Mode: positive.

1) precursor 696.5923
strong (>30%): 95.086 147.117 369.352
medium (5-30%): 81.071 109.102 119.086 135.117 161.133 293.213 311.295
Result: Ion C45H78NO4+, likely [M+NH4]+ of C45H74O4; structure open. tR 5.2 min.
Peaks:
  m/z 81.071 C6H9+
  m/z 95.086 C7H11+
  m/z 109.102 C8H13+
  m/z 119.086 C9H11+
  m/z 135.117 C10H15+
  m/z 147.117 C11H15+
  m/z 161.133 C12H17+
  m/z 293.213 C18H29O3+
  m/z 311.295 C20H39O2+
  m/z 369.352 C27H45+

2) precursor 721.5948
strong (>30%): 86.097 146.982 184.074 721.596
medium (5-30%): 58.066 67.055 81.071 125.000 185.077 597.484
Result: Ion formula probably C40H83NO7P+. The selected precursor is its M+1 isotope peak. tR 5.3 min.

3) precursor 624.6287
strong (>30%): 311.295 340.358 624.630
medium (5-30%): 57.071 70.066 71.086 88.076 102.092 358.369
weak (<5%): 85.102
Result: Ion C40H82NO3+, likely [M+H]+ of C40H81NO3; structure open. tR 5.3 min.
Peaks:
  m/z 57.071 C4H9+
  m/z 70.066 C4H8N+
  m/z 71.086 C5H11+
  m/z 85.102 C6H13+
  m/z 88.076 C4H10NO+
  m/z 102.092 C5H12NO+
  m/z 311.295 C20H39O2+
  m/z 340.358 C22H46NO+
  m/z 358.369 C22H48NO2+
  m/z 624.630 precursor
Possible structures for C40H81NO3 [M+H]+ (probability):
  2-[2-hydroxyethyl(octadecyl)amino]ethyl octadecanoate, CCCCCCCCCCCCCCCCCCN(CCO)CCOC(=O)CCCCCCCCCCCCCCCCC: 0.48
  other: 0.52

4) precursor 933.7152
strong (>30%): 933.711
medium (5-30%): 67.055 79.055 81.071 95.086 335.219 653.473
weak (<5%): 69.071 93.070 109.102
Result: By mass alone: 109.102 C8H13+, 95.086 C7H11+, 93.070 C7H9+, 81.071 C6H9+, 79.055 C6H7+, 69.071 C5H9+, 67.055 C5H7+. tR 5.3 min.

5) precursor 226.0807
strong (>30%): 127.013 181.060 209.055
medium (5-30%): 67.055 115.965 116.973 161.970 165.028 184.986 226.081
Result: Precursor loses NH3 to 209.055, CH3NO to 181.060. tR 5.4 min.

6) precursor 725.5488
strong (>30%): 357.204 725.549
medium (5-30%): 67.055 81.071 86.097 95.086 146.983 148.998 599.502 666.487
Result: By mass alone: 95.086 C7H11+, 86.097 C5H12N+, 81.071 C6H9+, 67.055 C5H7+. Often a marker: 86.097 (leucine or isoleucine immonium); isomers are possible. tR 5.4 min.

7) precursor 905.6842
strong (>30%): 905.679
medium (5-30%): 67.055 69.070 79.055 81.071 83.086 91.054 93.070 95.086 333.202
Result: By mass alone: 95.086 C7H11+, 93.070 C7H9+, 91.054 C7H7+, 83.086 C6H11+, 81.071 C6H9+, 79.055 C6H7+, 69.070 C5H9+, 67.055 C5H7+. Often a marker: 91.054 (benzyl or tropylium); isomers are possible. tR 5.5 min.

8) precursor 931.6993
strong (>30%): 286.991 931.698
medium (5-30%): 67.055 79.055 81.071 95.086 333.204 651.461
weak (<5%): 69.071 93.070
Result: By mass alone: 95.086 C7H11+, 93.070 C7H9+, 81.071 C6H9+, 79.055 C6H7+, 69.071 C5H9+, 67.055 C5H7+. tR 5.5 min.

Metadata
Source: Mus musculus
MS platform: Q Exactive Plus
Preparation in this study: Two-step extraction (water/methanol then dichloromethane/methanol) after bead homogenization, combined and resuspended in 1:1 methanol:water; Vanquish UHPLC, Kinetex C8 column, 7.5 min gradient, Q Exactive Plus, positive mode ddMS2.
Treatment: uninfected control
Latitude and longitude as deposited: 35.19 N, 97.44 W
Material: plasma
Health: healthy
Method: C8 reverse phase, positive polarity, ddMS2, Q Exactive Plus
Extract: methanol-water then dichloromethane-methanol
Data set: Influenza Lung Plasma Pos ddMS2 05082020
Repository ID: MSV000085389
